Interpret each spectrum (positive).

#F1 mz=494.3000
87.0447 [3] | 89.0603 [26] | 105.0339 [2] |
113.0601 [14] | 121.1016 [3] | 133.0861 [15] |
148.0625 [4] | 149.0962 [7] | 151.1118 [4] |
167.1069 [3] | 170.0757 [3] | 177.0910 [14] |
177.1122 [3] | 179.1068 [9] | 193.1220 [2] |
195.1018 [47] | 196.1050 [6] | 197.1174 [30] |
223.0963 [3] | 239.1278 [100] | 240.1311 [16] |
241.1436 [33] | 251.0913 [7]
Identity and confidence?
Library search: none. No formula scored well. By mass alone: 113.0601 C6H9O2+, 89.0603 C4H9O2+. Commonly read as 89.0603 (polyethylene glycol unit), though other structures fit. Retention 664 s.

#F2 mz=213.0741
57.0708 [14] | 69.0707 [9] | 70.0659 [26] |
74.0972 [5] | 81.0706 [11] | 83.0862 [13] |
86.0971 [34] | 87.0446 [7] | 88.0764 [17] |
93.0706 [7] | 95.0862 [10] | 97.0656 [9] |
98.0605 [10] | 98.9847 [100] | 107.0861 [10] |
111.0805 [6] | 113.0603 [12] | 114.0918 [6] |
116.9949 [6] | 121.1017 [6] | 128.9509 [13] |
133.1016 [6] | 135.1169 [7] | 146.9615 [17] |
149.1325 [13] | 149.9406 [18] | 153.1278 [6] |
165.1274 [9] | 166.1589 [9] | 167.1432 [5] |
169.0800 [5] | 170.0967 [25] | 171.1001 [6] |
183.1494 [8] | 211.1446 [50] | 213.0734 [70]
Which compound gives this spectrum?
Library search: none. No formula scored well. By mass alone: 113.0603 C6H9O2+, 97.0656 C6H9O+, 87.0446 C4H7O2+, 83.0862 C6H11+, 81.0706 C6H9+, 70.0659 C4H8N+, 69.0707 C5H9+, 57.0708 C4H9+. Commonly read as 70.0659 (proline immonium), though other structures fit. Retention 666 s.

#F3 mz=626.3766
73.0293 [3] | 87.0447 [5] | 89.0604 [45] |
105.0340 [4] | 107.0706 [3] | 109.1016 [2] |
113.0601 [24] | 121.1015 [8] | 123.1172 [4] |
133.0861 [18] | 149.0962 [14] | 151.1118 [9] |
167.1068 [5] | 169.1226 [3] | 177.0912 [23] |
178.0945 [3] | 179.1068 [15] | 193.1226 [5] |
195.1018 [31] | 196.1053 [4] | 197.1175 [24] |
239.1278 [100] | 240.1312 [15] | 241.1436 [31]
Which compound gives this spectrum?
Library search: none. Formula candidates: C29H56NO13+ (score 0.61, explains 92%). Top candidate: [M+NH4]+ of C29H52O13. Under C29H56NO13+: main product ions: 241.1436 C13H21O4+, 239.1278 C13H19O4+, 197.1175 C11H17O3+, 195.1018 C11H15O3+, 193.1226 C12H17O2+, 179.1068 C11H15O2+, 177.0912 C11H13O2+, 167.1068 C10H15O2+, 151.1118 C10H15O+, 149.0962 C10H13O+, 121.1015 C9H13+, 113.0601 C6H9O2+, 89.0604 C4H9O2+, 87.0447 C4H7O2+. Retention 667 s.

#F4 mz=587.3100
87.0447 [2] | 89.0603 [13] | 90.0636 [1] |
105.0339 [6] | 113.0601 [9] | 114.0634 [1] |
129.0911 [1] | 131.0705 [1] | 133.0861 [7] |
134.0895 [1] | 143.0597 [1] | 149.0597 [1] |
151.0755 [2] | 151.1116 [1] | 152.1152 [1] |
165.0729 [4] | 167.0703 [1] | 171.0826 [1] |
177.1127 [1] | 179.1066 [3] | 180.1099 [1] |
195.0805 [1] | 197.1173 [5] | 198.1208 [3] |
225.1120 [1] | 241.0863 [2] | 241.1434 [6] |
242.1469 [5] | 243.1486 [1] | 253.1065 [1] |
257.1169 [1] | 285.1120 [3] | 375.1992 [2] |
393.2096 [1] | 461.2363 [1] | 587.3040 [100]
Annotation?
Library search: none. No formula scored well. By mass alone: 113.0601 C6H9O2+, 89.0603 C4H9O2+, 87.0447 C4H7O2+. Commonly read as 89.0603 (polyethylene glycol unit), though other structures fit. Retention 667 s.

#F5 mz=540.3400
87.0446 [3] | 89.0603 [36] <C4H9O2+> | 109.1016 [2] |
113.0600 [34] <C6H9O2+> | 114.0633 [2] | 121.1014 [4] <C9H13+> |
123.1171 [4] | 133.0860 [22] | 149.0706 [2] |
149.0961 [9] <C10H13O+> | 151.1117 [13] <C10H15O+> | 167.1068 [4] |
169.1223 [6] <C10H17O2+> | 171.0833 [2] | 177.0911 [15] <C11H13O2+> |
177.1123 [3] | 178.0943 [2] | 179.1067 [28] <C11H15O2+> |
180.1101 [3] | 193.1223 [3] | 195.1017 [42] <C11H15O3+> |
196.1050 [7] | 197.1173 [82] <C11H17O3+> | 198.1206 [11] |
225.1121 [4] | 239.1278 [100] <C13H19O4+> | 240.1311 [21] |
241.1432 [94] <C13H21O4+> | 242.1466 [15] | 253.1069 [4] <C13H17O5+> |
283.1531 [2]
Annotation?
Tentative composition C25H50NO11+. Retention 668 s.

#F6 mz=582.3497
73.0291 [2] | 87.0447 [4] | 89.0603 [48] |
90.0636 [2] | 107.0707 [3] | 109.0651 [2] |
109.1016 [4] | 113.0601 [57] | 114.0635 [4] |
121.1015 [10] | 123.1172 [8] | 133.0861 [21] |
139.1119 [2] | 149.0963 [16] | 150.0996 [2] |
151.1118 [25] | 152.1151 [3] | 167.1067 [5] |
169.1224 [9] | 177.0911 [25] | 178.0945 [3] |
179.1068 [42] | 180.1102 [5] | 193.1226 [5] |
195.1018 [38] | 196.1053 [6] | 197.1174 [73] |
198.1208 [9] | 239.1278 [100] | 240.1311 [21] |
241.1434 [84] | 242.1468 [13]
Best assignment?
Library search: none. No formula scored well. By mass alone: 123.1172 C9H15+, 121.1015 C9H13+, 113.0601 C6H9O2+, 89.0603 C4H9O2+. Commonly read as 89.0603 (polyethylene glycol unit), though other structures fit. Retention 669 s.

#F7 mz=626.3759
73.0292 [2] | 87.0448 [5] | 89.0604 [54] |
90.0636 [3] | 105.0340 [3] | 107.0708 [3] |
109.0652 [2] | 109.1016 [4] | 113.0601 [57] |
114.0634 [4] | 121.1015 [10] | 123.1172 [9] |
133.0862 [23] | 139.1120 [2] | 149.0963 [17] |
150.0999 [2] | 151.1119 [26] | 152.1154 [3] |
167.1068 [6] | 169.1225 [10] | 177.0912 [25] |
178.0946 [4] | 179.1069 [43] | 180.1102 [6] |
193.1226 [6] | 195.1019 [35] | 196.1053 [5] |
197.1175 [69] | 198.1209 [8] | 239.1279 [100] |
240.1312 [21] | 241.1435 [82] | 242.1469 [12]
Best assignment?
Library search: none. No formula scored well. By mass alone: 123.1172 C9H15+, 121.1015 C9H13+, 113.0601 C6H9O2+, 89.0604 C4H9O2+, 87.0448 C4H7O2+. Commonly read as 89.0604 (polyethylene glycol unit), though other structures fit. Retention 669 s.

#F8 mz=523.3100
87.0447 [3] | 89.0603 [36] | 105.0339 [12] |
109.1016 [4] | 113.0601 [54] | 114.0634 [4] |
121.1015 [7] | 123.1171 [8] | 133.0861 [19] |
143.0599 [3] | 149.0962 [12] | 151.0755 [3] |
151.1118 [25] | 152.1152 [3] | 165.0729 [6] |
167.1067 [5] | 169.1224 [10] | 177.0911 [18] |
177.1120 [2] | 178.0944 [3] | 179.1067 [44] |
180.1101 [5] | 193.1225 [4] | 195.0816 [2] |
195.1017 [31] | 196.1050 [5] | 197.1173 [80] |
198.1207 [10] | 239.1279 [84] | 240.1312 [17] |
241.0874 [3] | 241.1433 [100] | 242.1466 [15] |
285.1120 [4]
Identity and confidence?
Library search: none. No formula scored well. By mass alone: 123.1171 C9H15+, 121.1015 C9H13+, 113.0601 C6H9O2+, 89.0603 C4H9O2+. Commonly read as 89.0603 (polyethylene glycol unit), though other structures fit. Retention 670 s.

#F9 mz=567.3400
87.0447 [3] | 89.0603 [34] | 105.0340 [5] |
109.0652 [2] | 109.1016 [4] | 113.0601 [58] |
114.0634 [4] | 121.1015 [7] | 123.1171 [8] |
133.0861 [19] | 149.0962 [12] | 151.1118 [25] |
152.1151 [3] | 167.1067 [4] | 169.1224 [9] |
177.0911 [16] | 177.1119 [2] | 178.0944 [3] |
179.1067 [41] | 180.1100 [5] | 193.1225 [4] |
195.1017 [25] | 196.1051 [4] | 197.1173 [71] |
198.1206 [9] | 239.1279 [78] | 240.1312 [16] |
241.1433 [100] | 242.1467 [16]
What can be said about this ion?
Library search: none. No formula scored well. By mass alone: 123.1171 C9H15+, 121.1015 C9H13+, 113.0601 C6H9O2+, 89.0603 C4H9O2+. Commonly read as 89.0603 (polyethylene glycol unit), though other structures fit. Retention 671 s.

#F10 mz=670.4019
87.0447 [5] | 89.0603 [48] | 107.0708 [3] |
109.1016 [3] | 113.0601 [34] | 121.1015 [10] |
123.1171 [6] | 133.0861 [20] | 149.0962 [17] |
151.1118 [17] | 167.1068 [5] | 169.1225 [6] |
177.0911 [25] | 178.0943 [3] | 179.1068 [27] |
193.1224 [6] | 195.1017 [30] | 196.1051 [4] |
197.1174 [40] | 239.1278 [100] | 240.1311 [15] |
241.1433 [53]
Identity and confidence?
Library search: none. Formula candidates: C31H60NO14+ (score 0.59, explains 93%). Top candidate: [M+NH4]+ of C31H56O14. Under C31H60NO14+: assigned ions: 241.1433 C13H21O4+, 239.1278 C13H19O4+, 197.1174 C11H17O3+, 195.1017 C11H15O3+, 193.1224 C12H17O2+, 179.1068 C11H15O2+, 177.0911 C11H13O2+, 169.1225 C10H17O2+, 167.1068 C10H15O2+, 151.1118 C10H15O+, 149.0962 C10H13O+, 123.1171 C9H15+, 121.1015 C9H13+, 113.0601 C6H9O2+, 89.0603 C4H9O2+, 87.0447 C4H7O2+. Retention 671 s.

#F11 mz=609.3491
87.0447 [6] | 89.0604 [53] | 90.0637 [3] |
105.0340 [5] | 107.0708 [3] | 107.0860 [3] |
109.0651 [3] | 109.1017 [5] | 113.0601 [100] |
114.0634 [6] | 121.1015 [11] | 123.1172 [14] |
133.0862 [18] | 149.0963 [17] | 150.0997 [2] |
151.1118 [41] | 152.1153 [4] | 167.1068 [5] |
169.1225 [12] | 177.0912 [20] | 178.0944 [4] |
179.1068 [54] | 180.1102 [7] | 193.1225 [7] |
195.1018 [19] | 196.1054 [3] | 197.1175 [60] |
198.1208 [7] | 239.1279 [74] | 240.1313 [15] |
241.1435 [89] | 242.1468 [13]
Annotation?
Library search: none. No formula scored well. By mass alone: 123.1172 C9H15+, 121.1015 C9H13+, 113.0601 C6H9O2+, 109.1017 C8H13+, 89.0604 C4H9O2+, 87.0447 C4H7O2+. Commonly read as 89.0604 (polyethylene glycol unit), though other structures fit. Retention 671 s.

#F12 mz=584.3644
89.0603 [21] <C4H9O2+> | 109.1017 [3] | 113.0601 [51] <C6H9O2+> |
114.0634 [3] | 123.1172 [7] <C9H15+> | 133.0862 [10] |
151.1118 [31] <C10H15O+> | 152.1152 [3] | 169.1224 [12] <C10H17O2+> |
179.1068 [54] <C11H15O2+> | 180.1100 [7] | 197.1174 [100] <C11H17O3+> |
198.1207 [13] | 239.1278 [4] | 241.1434 [98] <C13H21O4+> |
242.1467 [15]
What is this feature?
Tentative composition C27H54NO12+. Retention 674 s.

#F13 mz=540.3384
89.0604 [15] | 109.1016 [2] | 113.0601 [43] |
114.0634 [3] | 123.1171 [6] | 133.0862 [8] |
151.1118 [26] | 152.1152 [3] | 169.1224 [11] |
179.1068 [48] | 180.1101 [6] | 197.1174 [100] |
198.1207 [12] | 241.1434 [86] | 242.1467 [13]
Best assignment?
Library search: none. No formula scored well. By mass alone: 123.1171 C9H15+, 113.0601 C6H9O2+, 89.0604 C4H9O2+. Commonly read as 89.0604 (polyethylene glycol unit), though other structures fit. Retention 674 s.

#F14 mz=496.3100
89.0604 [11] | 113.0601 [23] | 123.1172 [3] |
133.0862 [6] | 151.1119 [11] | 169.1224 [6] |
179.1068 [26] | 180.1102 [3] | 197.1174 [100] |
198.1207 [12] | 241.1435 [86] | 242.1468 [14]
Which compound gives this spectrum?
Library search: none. No formula scored well. By mass alone: 113.0601 C6H9O2+, 89.0604 C4H9O2+. Retention 675 s.

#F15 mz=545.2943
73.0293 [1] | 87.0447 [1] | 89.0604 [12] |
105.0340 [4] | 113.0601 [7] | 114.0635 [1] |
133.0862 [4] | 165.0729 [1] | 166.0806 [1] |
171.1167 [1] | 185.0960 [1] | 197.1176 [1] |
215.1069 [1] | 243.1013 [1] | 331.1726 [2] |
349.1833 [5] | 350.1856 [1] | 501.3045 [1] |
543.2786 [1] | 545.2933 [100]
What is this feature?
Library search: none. No formula scored well. By mass alone: 171.1167 C13H15+, 113.0601 C6H9O2+, 89.0604 C4H9O2+, 87.0447 C4H7O2+, 73.0293 C3H5O2+. Commonly read as 89.0604 (polyethylene glycol unit), though other structures fit. Retention 675 s.

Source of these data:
Organism or sample type: Theonella swinhoei
MS platform: Q Exactive
Study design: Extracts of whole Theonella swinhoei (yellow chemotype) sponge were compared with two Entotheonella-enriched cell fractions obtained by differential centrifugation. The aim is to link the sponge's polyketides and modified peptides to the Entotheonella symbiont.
Strain: yellow chemotype
Dataset: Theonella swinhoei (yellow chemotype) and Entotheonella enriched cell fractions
